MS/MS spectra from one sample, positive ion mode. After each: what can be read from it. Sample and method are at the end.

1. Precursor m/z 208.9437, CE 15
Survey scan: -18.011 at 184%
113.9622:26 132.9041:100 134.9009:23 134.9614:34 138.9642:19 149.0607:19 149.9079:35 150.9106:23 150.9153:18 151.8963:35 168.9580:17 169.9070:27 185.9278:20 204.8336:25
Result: Reads as inorganic or metal-containing ion. A better scan would help confirm this. Confidence 0.78. RT 14.5 min.

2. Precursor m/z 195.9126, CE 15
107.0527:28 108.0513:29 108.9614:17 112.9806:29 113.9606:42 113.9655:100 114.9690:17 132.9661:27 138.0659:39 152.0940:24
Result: Reads as inorganic or metal-containing ion. A better scan would help confirm this. Confidence 0.78. The spectrum may be mixed. RT 13.6 min.

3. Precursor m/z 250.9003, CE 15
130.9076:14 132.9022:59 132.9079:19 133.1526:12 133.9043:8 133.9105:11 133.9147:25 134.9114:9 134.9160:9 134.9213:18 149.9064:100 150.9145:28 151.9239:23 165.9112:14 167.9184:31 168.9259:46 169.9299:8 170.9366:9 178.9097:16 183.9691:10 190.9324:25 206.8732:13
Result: Reads as inorganic or metal-containing ion. Confidence 0.80. The spectrum may be mixed. RT 14.3 min.

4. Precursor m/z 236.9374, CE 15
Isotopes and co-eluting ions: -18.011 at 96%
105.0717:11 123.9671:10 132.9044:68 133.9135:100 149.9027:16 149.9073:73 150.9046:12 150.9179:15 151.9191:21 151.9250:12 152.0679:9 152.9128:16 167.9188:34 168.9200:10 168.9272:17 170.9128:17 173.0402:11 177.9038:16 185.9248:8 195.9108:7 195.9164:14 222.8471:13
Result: Reads as inorganic or metal-containing ion. A better scan would help confirm this. Confidence 0.78. RT 14.0 min.

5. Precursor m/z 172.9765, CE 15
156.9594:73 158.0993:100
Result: Reads as inorganic or metal-containing ion. A better scan would help confirm this. Confidence 0.78. The spectrum may be mixed. RT 14.4 min.

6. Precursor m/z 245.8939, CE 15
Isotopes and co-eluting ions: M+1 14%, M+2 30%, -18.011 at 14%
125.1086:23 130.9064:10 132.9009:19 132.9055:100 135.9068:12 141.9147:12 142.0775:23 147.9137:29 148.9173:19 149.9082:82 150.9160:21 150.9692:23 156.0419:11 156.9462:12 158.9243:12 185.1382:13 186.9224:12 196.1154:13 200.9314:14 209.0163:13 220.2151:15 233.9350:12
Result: Reads as inorganic or metal-containing ion. A better scan would help confirm this. Confidence 0.78. RT 14.5 min.

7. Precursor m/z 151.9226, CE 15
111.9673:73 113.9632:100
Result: Reads as inorganic or metal-containing ion. A better scan would help confirm this. Confidence 0.76. RT 14.4 min.

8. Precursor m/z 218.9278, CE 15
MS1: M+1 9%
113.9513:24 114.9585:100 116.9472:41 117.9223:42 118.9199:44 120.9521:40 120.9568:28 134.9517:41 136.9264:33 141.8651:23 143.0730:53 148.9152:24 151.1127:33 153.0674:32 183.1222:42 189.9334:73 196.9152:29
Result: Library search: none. No confident formula. Precursor loses H3PO4 to 120.9521. RT 13.7 min.

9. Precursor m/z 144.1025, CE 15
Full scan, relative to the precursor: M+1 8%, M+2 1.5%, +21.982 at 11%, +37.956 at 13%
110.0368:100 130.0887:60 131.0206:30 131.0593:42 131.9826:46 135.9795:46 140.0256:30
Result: Tentative composition C7H14NO2+. Some main peaks are unassigned, so the spectrum may be mixed. RT 14.3 min.

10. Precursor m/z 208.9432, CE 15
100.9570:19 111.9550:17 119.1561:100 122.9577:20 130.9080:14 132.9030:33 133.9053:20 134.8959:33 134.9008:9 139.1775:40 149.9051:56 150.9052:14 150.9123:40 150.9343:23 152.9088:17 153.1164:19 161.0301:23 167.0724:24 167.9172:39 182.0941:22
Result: Reads as inorganic or metal-containing ion. A better scan would help confirm this. Confidence 0.78. The spectrum may be mixed. RT 13.7 min.

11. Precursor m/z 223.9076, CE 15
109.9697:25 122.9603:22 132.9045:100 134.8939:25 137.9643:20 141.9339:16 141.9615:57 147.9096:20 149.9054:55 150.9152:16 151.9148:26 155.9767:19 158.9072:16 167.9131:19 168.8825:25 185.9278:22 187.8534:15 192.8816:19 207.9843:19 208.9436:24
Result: Reads as inorganic or metal-containing ion. A better scan would help confirm this. Confidence 0.78. The spectrum may be mixed. RT 13.8 min.

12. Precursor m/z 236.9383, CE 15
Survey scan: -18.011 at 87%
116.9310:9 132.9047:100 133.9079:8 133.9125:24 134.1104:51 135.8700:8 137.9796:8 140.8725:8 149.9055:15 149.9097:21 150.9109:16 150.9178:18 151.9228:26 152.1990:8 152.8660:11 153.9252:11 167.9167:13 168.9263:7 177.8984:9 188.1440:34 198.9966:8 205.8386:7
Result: Reads as inorganic or metal-containing ion. A better scan would help confirm this. Confidence 0.78. RT 13.6 min.

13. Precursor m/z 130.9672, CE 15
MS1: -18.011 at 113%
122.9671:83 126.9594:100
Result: Reads as inorganic or metal-containing ion. Confidence 0.80. RT 13.9 min.

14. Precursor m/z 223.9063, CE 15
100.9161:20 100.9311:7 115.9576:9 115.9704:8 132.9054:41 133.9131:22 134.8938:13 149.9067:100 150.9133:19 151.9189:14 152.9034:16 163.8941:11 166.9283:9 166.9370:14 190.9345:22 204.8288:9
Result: Reads as inorganic or metal-containing ion. A better scan would help confirm this. Confidence 0.78. RT 14.2 min.

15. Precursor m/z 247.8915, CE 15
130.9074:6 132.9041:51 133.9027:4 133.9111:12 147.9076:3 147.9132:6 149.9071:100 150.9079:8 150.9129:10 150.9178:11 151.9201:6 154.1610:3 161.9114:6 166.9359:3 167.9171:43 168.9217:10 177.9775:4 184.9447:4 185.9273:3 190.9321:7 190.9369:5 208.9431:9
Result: Reads as inorganic or metal-containing ion. Confidence 0.80. RT 13.8 min.

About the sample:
Instrument: Waters SYNAPT G2-S
